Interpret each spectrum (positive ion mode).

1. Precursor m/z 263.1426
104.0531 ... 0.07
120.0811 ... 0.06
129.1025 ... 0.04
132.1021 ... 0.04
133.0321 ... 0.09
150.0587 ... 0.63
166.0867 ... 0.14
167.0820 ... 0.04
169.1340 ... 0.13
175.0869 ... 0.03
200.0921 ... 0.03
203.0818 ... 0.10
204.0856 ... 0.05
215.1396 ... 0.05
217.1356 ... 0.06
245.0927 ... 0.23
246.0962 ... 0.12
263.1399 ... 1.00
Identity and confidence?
Small ions: 169.1340 C9H17N2O+, 132.1021 C6H14NO2+. Retention time: 72 s.

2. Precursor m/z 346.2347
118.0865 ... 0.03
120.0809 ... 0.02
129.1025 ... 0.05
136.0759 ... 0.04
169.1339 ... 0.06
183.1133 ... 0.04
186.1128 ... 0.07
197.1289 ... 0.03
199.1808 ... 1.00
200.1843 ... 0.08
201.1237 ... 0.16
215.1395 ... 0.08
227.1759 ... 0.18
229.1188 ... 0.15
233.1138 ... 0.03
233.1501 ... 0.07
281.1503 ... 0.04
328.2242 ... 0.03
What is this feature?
[M+H]+ of C16H31N3O5; a weak lead is Leu-Thr-Ile, CCC(C)C(NC(=O)C(NC(=O)C(N)CC(C)C)C(C)O)C(=O)O or something close to it. Class: Polypeptides. Estimated probability 0.51. Retention time: 75 s.
Peaks: m/z 169.1339 C9H17N2O+; m/z 183.1133 C9H15N2O2+; m/z 186.1128 C9H16NO3+; m/z 199.1808 C11H23N2O+; m/z 201.1237 C9H17N2O3+; m/z 215.1395 C10H19N2O3+; m/z 227.1759 C12H23N2O2+; m/z 229.1188 C10H17N2O4+; m/z 233.1501 C10H21N2O4+

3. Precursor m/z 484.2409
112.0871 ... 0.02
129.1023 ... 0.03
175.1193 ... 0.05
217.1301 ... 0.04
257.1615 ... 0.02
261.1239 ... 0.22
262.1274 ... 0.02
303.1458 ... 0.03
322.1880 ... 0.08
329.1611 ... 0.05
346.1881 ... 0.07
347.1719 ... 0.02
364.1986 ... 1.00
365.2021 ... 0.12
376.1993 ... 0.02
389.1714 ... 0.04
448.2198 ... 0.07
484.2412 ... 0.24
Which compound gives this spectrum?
Tentative composition C21H34N5O8+. A better scan would help confirm this. Estimated probability 0.69. Retention time: 75 s.
Peaks: m/z 175.1193 C6H15N4O2+; m/z 217.1301 C8H17N4O3+; m/z 261.1239 C14H17N2O3+; m/z 322.1880 C15H24N5O3+; m/z 329.1611 C16H25O7+; m/z 346.1881 C17H24N5O3+; m/z 364.1986 C17H26N5O4+; m/z 389.1714 C20H25N2O6+; m/z 448.2198 C21H30N5O6+; m/z 484.2412 precursor

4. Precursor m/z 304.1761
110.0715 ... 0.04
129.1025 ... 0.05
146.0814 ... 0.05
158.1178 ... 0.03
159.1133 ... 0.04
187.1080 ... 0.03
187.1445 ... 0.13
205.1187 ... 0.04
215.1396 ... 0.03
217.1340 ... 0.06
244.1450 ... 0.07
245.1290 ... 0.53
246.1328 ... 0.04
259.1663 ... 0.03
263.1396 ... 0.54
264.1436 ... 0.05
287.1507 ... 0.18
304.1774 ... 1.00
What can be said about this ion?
C15H22N5O2+; most likely C15H21N5O2 as [M+H]+. No structure assigned. Estimated probability 0.78. Retention time: 76 s.
Peaks: m/z 110.0715 C5H8N3+; m/z 158.1178 C8H16NO2+; m/z 159.1133 C7H15N2O2+; m/z 187.1445 C9H19N2O2+; m/z 217.1340 C13H17N2O+; m/z 244.1450 C14H18N3O+; m/z 245.1290 C14H17N2O2+; m/z 287.1507 C15H19N4O2+; m/z 304.1774 precursor
Possible structures for C15H21N5O2 [M+H]+ (probability): N=C(N)NCCCC1NC(=O)C(Cc2ccccc2)NC1=O (46%); something else (54%)

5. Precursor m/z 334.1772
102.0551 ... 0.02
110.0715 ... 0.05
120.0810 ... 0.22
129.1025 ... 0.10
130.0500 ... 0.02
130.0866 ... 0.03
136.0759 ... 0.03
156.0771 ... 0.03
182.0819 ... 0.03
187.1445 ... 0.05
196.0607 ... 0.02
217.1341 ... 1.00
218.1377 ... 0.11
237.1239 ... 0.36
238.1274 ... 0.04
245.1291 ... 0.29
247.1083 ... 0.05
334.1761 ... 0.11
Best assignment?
[M+H]+ of C17H23N3O4; a weak lead is Pro-Phe-Ala, CC(NC(=O)C(Cc1ccccc1)NC(=O)C1CCCN1)C(=O)O or something close to it. Class: Polypeptides. Estimated probability 0.52. Retention time: 78 s.
Peaks: m/z 110.0715 C5H8N3+; m/z 187.1445 C9H19N2O2+; m/z 217.1341 C13H17N2O+; m/z 237.1239 C12H17N2O3+; m/z 245.1291 C14H17N2O2+; m/z 247.1083 C13H15N2O3+; m/z 334.1761 precursor
Possible structures for C17H23N3O4 [M+H]+ (probability): Pro-Phe-Ala, CC(NC(=O)C(Cc1ccccc1)NC(=O)C1CCCN1)C(=O)O (34%); something else (66%)

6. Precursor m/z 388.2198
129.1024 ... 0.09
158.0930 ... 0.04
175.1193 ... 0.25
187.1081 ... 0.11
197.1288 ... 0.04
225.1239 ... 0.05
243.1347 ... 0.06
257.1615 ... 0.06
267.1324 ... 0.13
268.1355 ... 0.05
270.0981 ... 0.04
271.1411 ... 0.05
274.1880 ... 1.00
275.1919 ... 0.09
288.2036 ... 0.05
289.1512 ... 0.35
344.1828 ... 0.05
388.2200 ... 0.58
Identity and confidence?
Tentative composition C16H30N5O6+. Estimated probability 0.72. Retention time: 79 s.
Peaks: m/z 158.0930 C6H12N3O2+; m/z 175.1193 C6H15N4O2+; m/z 187.1081 C8H15N2O3+; m/z 225.1239 C11H17N2O3+; m/z 243.1347 C11H19N2O4+; m/z 257.1615 C11H21N4O3+; m/z 267.1324 C11H17N5O3+•; m/z 270.0981 C12H16NO6+; m/z 271.1411 C11H19N4O4+; m/z 274.1880 C11H24N5O3+; m/z 288.2036 C12H26N5O3+; m/z 289.1512 C11H21N4O5+; m/z 344.1828 C15H26N3O6+; m/z 388.2200 precursor

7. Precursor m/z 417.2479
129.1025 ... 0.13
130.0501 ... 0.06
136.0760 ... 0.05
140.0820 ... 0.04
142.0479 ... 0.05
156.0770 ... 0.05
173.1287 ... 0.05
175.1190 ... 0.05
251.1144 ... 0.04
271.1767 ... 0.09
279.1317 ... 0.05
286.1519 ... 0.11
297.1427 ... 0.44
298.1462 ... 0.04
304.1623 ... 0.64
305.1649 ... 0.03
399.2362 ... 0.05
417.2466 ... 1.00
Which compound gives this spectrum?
Tentative composition C17H33N6O6+. A better scan would help confirm this. Estimated probability 0.69. Retention time: 79 s.
Peaks: m/z 130.0501 C5H8NO3+; m/z 140.0820 C6H10N3O+; m/z 156.0770 C6H10N3O2+; m/z 173.1287 C8H17N2O2+; m/z 175.1190 C6H15N4O2+; m/z 271.1767 C12H23N4O3+; m/z 286.1519 C11H20N5O4+; m/z 297.1427 C12H19N5O4+•; m/z 304.1623 C11H22N5O5+; m/z 399.2362 C17H31N6O5+; m/z 417.2466 precursor

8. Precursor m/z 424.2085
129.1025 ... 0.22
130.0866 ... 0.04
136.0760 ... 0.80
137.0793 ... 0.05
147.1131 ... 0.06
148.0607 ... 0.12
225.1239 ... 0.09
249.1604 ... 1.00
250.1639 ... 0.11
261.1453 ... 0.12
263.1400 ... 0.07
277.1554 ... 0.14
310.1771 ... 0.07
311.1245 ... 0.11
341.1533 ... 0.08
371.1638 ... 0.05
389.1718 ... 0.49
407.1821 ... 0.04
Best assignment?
[M+H]+ of C20H29N3O7; a weak lead is Leu-Tyr-Glu, CC(C)CC(N)C(=O)NC(Cc1ccc(O)cc1)C(=O)NC(CCC(=O)O)C(=O)O or something close to it. Class: Polypeptides. Estimated probability 0.51. Retention time: 79 s.
Peaks: m/z 147.1131 C6H15N2O2+; m/z 148.0607 C5H10NO4+; m/z 225.1239 C11H17N2O3+; m/z 249.1604 C14H21N2O2+; m/z 261.1453 C11H21N2O5+; m/z 263.1400 C14H19N2O3+; m/z 277.1554 C15H21N2O3+; m/z 310.1771 C15H24N3O4+; m/z 311.1245 C14H19N2O6+; m/z 389.1718 C20H25N2O6+

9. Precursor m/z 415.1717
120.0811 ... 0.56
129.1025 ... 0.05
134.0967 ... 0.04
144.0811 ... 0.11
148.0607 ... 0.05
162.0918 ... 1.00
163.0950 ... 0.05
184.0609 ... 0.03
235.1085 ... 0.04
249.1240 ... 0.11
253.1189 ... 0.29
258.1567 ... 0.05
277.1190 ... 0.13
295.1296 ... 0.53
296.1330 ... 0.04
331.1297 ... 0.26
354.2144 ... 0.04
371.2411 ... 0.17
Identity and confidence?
C18H27N2O9+; most likely C18H26N2O9 as [M+H]+. No structure assigned. Estimated probability 0.73. Retention time: 81 s.
Peaks: m/z 134.0967 C9H12N+; m/z 144.0811 C10H10N+; m/z 148.0607 C5H10NO4+; m/z 162.0918 C10H12NO+; m/z 235.1085 C12H15N2O3+; m/z 249.1240 C13H17N2O3+; m/z 253.1189 C12H17N2O4+; m/z 277.1190 C14H17N2O4+; m/z 295.1296 C14H19N2O5+; m/z 331.1297 C17H19N2O5+

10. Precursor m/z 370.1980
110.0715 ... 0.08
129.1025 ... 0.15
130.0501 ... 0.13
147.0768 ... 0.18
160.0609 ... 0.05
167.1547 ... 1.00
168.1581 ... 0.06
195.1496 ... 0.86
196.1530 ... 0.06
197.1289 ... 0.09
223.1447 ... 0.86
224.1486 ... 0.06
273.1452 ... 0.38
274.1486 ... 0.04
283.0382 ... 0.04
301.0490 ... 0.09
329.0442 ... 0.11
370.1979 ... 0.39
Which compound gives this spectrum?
C17H28N3O6+; most likely C17H27N3O6 as [M+H]+. No structure assigned. Estimated probability 0.89. Retention time: 82 s.
Peaks: m/z 110.0715 C5H8N3+; m/z 130.0501 C5H8NO3+; m/z 147.0768 C5H11N2O3+; m/z 160.0609 C6H10NO4+; m/z 167.1547 C10H19N2+; m/z 195.1496 C11H19N2O+; m/z 197.1289 C10H17N2O2+; m/z 223.1447 C12H19N2O2+; m/z 273.1452 C12H21N2O5+; m/z 370.1979 precursor

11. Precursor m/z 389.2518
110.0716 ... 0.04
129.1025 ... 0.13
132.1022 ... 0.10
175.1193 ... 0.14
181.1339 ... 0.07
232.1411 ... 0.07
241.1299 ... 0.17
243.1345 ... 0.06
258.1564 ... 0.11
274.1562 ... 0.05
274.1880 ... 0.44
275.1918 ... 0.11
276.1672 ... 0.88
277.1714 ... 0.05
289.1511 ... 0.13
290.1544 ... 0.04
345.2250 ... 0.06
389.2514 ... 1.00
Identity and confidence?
C16H33N6O5+; most likely C16H32N6O5 as [M+H]+. No structure assigned. Class: Polypeptides. Estimated probability 0.71. Retention time: 83 s.
Peaks: m/z 110.0716 C5H8N3+; m/z 132.1022 C6H14NO2+; m/z 175.1193 C6H15N4O2+; m/z 181.1339 C10H17N2O+; m/z 232.1411 C8H18N5O3+; m/z 241.1299 C10H17N4O3+; m/z 243.1345 C11H19N2O4+; m/z 258.1564 C10H20N5O3+; m/z 274.1562 C15H20N3O2+; m/z 274.1880 C11H24N5O3+; m/z 276.1672 C10H22N5O4+; m/z 289.1511 C11H21N4O5+; m/z 345.2250 C14H29N6O4+; m/z 389.2514 precursor

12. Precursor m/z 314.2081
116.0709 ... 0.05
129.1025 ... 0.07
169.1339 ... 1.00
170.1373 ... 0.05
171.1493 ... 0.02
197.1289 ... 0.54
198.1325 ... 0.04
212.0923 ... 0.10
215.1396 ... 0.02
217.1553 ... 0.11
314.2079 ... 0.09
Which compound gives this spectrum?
[M+H]+ of C15H27N3O4; probably Pro-Val-Val, CC(C)C(NC(=O)C(NC(=O)C1CCCN1)C(C)C)C(=O)O or a near isomer. Class: Polypeptides. Estimated probability 0.77. Retention time: 83 s.
Peaks: m/z 116.0709 C5H10NO2+; m/z 169.1339 C9H17N2O+; m/z 197.1289 C10H17N2O2+; m/z 212.0923 C10H14NO4+; m/z 217.1553 C10H21N2O3+; m/z 314.2079 precursor
Possible structures for C15H27N3O4 [M+H]+ (probability): Pro-Val-Val, CC(C)C(NC(=O)C(NC(=O)C1CCCN1)C(C)C)C(=O)O (77%); something else (23%)

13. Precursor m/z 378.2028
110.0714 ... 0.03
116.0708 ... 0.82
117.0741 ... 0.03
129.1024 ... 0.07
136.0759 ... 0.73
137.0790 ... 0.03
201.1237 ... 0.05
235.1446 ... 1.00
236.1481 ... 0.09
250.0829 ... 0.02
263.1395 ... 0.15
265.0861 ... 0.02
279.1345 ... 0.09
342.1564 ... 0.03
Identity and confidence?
[M+H]+ of C19H27N3O5; a weak lead is Tyr-Val-Pro, CC(C)C(NC(=O)C(N)Cc1ccc(O)cc1)C(=O)N1CCCC1C(=O)O or something close to it. Class: Carboxylic acids and derivatives. Estimated probability 0.69. Retention time: 84 s.
Peaks: m/z 116.0708 C5H10NO2+; m/z 201.1237 C9H17N2O3+; m/z 235.1446 C13H19N2O2+; m/z 263.1395 C14H19N2O3+; m/z 279.1345 C14H19N2O4+
Possible structures for C19H27N3O5 [M+H]+ (probability): Tyr-Val-Pro, CC(C)C(NC(=O)C(N)Cc1ccc(O)cc1)C(=O)N1CCCC1C(=O)O (69%); Val-Tyr-Pro, CC(C)C(N)C(=O)NC(Cc1ccc(O)cc1)C(=O)N1CCCC1C(=O)O (12%); something else (19%)

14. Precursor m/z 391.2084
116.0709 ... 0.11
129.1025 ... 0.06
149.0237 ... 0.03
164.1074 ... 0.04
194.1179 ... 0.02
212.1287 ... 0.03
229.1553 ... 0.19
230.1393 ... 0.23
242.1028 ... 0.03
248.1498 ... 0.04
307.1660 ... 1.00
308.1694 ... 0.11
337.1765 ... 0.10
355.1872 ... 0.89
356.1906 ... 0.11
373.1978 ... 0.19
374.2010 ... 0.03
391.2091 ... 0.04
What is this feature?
Tentative composition C17H31N2O8+. Estimated probability 0.76. Retention time: 86 s.
Peaks: m/z 116.0709 C5H10NO2+; m/z 229.1553 C11H21N2O3+; m/z 230.1393 C11H20NO4+; m/z 307.1660 C16H23N2O4+; m/z 337.1765 C17H25N2O5+; m/z 355.1872 C17H27N2O6+; m/z 373.1978 C17H29N2O7+; m/z 391.2091 precursor

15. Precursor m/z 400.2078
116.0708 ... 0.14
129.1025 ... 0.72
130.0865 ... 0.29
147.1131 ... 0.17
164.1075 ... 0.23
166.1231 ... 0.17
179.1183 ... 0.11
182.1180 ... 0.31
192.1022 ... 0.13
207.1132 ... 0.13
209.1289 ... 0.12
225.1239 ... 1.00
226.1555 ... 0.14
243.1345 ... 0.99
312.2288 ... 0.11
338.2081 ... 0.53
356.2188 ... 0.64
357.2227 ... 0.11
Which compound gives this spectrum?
Mass differences fit CO2 to 356.2188. Ranked ion formulas (unconfirmed): C18H30N3O7+ (score 0.58, explains 97%). If right, neutral C18H29N3O7, [M+H]+. Assuming C18H30N3O7+: fragment formulas: 356.2188 C17H30N3O5+, 338.2081 C17H28N3O4+, 312.2288 C16H30N3O3+, 243.1345 C11H19N2O4+, 226.1555 C11H20N3O2+, 225.1239 C11H17N2O3+, 209.1289 C11H17N2O2+, 207.1132 C11H15N2O2+, 192.1022 C11H14NO2+, 182.1180 C10H16NO2+, 179.1183 C10H15N2O+, 166.1231 C10H16NO+, 164.1075 C10H14NO+, 147.1131 C6H15N2O2+, 130.0865 C6H12NO2+, 116.0708 C5H10NO2+. Retention time: 87 s.

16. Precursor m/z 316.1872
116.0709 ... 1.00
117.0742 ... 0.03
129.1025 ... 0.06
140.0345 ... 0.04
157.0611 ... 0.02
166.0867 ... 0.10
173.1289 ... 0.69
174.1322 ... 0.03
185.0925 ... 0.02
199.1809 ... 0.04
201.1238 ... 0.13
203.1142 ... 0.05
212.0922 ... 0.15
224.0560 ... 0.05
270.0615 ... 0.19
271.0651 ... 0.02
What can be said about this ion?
[M+H]+ of C14H25N3O5; a weak lead is Leu-Ser-Pro, CC(C)CC(N)C(=O)NC(CO)C(=O)N1CCCC1C(=O)O or something close to it. Class: Carboxylic acids and derivatives. Estimated probability 0.51. Retention time: 88 s.
Peaks: m/z 116.0709 C5H10NO2+; m/z 140.0345 C6H6NO3+; m/z 166.0867 C9H12NO2+; m/z 173.1289 C8H17N2O2+; m/z 199.1809 C11H23N2O+; m/z 201.1238 C9H17N2O3+; m/z 212.0922 C10H14NO4+

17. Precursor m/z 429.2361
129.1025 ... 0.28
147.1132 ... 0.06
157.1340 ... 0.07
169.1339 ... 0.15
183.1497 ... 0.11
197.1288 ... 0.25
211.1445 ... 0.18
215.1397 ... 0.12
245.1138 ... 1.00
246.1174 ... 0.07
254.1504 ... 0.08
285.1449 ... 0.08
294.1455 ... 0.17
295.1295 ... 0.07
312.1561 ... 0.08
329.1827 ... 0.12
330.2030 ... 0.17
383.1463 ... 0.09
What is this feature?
C19H33N4O7+; most likely C19H32N4O7 as [M+H]+. No structure assigned. Estimated probability 0.87. Retention time: 88 s.
Peaks: m/z 147.1132 C6H15N2O2+; m/z 157.1340 C8H17N2O+; m/z 169.1339 C9H17N2O+; m/z 183.1497 C10H19N2O+; m/z 197.1288 C10H17N2O2+; m/z 211.1445 C11H19N2O2+; m/z 215.1397 C10H19N2O3+; m/z 245.1138 C10H17N2O5+; m/z 254.1504 C12H20N3O3+; m/z 285.1449 C13H21N2O5+; m/z 294.1455 C14H20N3O4+; m/z 295.1295 C14H19N2O5+; m/z 312.1561 C14H22N3O5+; m/z 329.1827 C14H25N4O5+; m/z 330.2030 C15H28N3O5+

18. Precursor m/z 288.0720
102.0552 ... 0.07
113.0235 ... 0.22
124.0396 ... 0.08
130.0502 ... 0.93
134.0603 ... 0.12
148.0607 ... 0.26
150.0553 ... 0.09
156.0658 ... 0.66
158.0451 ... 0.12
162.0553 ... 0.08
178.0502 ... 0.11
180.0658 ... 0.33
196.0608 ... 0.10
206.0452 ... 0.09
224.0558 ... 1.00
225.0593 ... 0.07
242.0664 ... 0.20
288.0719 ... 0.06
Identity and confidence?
C11H14NO8+; most likely C11H13NO8 as [M+H]+. No structure assigned. Class: Carboxylic acids and derivatives. Estimated probability 0.87. Retention time: 89 s.
Peaks: m/z 102.0552 C4H8NO2+; m/z 113.0235 C5H5O3+; m/z 124.0396 C6H6NO2+; m/z 130.0502 C5H8NO3+; m/z 134.0603 C8H8NO+; m/z 148.0607 C5H10NO4+; m/z 150.0553 C8H8NO2+; m/z 156.0658 C7H10NO3+; m/z 158.0451 C6H8NO4+; m/z 162.0553 C9H8NO2+; m/z 178.0502 C9H8NO3+; m/z 180.0658 C9H10NO3+; m/z 196.0608 C9H10NO4+; m/z 206.0452 C10H8NO4+; m/z 224.0558 C10H10NO5+; m/z 242.0664 C10H12NO6+; m/z 288.0719 precursor

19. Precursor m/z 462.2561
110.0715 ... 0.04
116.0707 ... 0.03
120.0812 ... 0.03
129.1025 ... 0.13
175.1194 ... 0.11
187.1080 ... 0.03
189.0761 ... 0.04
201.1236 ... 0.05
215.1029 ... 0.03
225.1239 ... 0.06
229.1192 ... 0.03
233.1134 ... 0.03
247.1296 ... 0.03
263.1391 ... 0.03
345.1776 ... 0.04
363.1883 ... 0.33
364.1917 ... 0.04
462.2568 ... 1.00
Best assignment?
Tentative composition C19H36N5O8+. This ion alone may not settle the call. Estimated probability 0.83. Retention time: 89 s.
Peaks: m/z 110.0715 C5H8N3+; m/z 116.0707 C5H10NO2+; m/z 175.1194 C6H15N4O2+; m/z 187.1080 C8H15N2O3+; m/z 189.0761 C8H13O5+; m/z 201.1236 C9H17N2O3+; m/z 215.1029 C9H15N2O4+; m/z 225.1239 C11H17N2O3+; m/z 229.1192 C10H17N2O4+; m/z 233.1134 C9H17N2O5+; m/z 247.1296 C10H19N2O5+; m/z 345.1776 C14H25N4O6+; m/z 363.1883 C14H27N4O7+; m/z 462.2568 precursor

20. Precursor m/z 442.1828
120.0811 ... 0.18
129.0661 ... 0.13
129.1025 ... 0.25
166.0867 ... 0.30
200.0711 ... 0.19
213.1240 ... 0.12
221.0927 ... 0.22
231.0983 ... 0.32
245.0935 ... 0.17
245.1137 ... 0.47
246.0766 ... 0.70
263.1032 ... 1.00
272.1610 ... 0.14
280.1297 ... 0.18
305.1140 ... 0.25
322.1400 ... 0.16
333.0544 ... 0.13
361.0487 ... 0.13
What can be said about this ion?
Tentative composition C19H28N3O9+. Estimated probability 0.56. Retention time: 90 s.
Peaks: m/z 129.0661 C5H9N2O2+; m/z 166.0867 C9H12NO2+; m/z 200.0711 C12H10NO2+; m/z 213.1240 C10H17N2O3+; m/z 221.0927 C11H13N2O3+; m/z 231.0983 C9H15N2O5+; m/z 245.1137 C10H17N2O5+; m/z 246.0766 C13H12NO4+; m/z 263.1032 C13H15N2O4+; m/z 272.1610 C12H22N3O4+; m/z 280.1297 C13H18N3O4+; m/z 305.1140 C15H17N2O5+; m/z 322.1400 C15H20N3O5+

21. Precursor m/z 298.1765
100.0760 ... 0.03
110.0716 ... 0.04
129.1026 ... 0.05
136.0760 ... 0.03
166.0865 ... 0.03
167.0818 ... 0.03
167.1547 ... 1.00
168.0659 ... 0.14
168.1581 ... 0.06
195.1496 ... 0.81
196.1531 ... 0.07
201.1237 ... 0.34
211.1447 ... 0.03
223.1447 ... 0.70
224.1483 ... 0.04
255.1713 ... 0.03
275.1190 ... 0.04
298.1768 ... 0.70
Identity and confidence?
Tentative composition C14H24N3O4+. Estimated probability 0.52. Retention time: 90 s.
Peaks: m/z 110.0716 C5H8N3+; m/z 167.1547 C10H19N2+; m/z 168.0659 C8H10NO3+; m/z 195.1496 C11H19N2O+; m/z 201.1237 C9H17N2O3+; m/z 223.1447 C12H19N2O2+; m/z 298.1768 precursor

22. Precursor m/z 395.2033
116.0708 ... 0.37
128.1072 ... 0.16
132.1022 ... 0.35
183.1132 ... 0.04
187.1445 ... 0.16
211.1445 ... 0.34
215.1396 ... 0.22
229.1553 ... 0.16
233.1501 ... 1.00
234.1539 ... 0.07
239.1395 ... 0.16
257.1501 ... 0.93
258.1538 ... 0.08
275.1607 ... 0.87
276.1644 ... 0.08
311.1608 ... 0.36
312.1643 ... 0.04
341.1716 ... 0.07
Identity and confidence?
Tentative composition C16H31N2O9+. Estimated probability 0.53. Retention time: 91 s.
Peaks: m/z 116.0708 C5H10NO2+; m/z 128.1072 C7H14NO+; m/z 132.1022 C6H14NO2+; m/z 183.1132 C9H15N2O2+; m/z 187.1445 C9H19N2O2+; m/z 211.1445 C11H19N2O2+; m/z 215.1396 C10H19N2O3+; m/z 229.1553 C11H21N2O3+; m/z 233.1501 C10H21N2O4+; m/z 257.1501 C12H21N2O4+; m/z 275.1607 C12H23N2O5+; m/z 311.1608 C15H23N2O5+; m/z 341.1716 C16H25N2O6+

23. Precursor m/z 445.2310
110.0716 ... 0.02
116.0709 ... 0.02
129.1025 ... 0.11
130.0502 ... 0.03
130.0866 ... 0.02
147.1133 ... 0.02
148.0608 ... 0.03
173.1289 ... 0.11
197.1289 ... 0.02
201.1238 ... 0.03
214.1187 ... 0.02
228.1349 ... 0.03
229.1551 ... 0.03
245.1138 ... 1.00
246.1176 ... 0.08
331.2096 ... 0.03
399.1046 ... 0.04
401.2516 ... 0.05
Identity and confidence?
C19H33N4O8+; most likely C19H32N4O8 as [M+H]+. No structure assigned. Estimated probability 0.85. Retention time: 92 s.
Peaks: m/z 173.1289 C8H17N2O2+; m/z 245.1138 C10H17N2O5+

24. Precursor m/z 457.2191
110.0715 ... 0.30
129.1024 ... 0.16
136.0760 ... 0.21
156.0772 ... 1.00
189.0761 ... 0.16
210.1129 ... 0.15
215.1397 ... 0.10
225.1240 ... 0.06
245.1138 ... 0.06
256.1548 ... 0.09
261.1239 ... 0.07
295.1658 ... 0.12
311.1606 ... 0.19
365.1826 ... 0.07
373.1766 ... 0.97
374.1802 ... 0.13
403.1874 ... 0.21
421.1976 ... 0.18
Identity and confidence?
C21H33N2O9+; most likely C21H32N2O9 as [M+H]+. No structure assigned. A better scan would help confirm this. Estimated probability 0.81. Retention time: 96 s.
Peaks: m/z 189.0761 C8H13O5+; m/z 210.1129 C11H16NO3+; m/z 215.1397 C10H19N2O3+; m/z 225.1240 C11H17N2O3+; m/z 245.1138 C10H17N2O5+; m/z 256.1548 C13H22NO4+; m/z 261.1239 C14H17N2O3+; m/z 295.1658 C15H23N2O4+; m/z 311.1606 C15H23N2O5+; m/z 373.1766 C20H25N2O5+; m/z 403.1874 C21H27N2O6+; m/z 421.1976 C21H29N2O7+

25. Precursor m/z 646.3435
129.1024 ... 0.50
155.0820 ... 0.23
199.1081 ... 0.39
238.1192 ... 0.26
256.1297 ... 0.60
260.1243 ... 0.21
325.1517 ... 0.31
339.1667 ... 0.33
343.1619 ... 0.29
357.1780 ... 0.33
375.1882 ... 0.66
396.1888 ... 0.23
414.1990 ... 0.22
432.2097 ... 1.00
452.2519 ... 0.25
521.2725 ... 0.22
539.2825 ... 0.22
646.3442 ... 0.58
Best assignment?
C27H48N7O11+; most likely C27H47N7O11 as [M+H]+. No structure assigned. Estimated probability 0.71. Retention time: 96 s.
Peaks: m/z 155.0820 C7H11N2O2+; m/z 199.1081 C9H15N2O3+; m/z 238.1192 C11H16N3O3+; m/z 256.1297 C11H18N3O4+; m/z 260.1243 C10H18N3O5+; m/z 325.1517 C14H21N4O5+; m/z 339.1667 C15H23N4O5+; m/z 343.1619 C14H23N4O6+; m/z 357.1780 C15H25N4O6+; m/z 375.1882 C15H27N4O7+; m/z 396.1888 C17H26N5O6+; m/z 432.2097 C17H30N5O8+; m/z 452.2519 C21H34N5O6+; m/z 539.2825 C24H39N6O8+; m/z 646.3442 precursor

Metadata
Organism: Pseudomonas sp. OV546
Mass spectrometer: Q Exactive
Preparation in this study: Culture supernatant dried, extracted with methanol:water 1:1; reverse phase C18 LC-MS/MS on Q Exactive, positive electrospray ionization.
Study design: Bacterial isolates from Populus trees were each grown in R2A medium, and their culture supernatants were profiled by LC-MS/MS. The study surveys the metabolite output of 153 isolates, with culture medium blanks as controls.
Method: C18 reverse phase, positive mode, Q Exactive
Material: culture supernatant
Strain: Pseudomonas sp. OV546
Medium: R2A
Extract: methanol-water (1:1)
Study: Populus trees 153 microbial isolates
MassIVE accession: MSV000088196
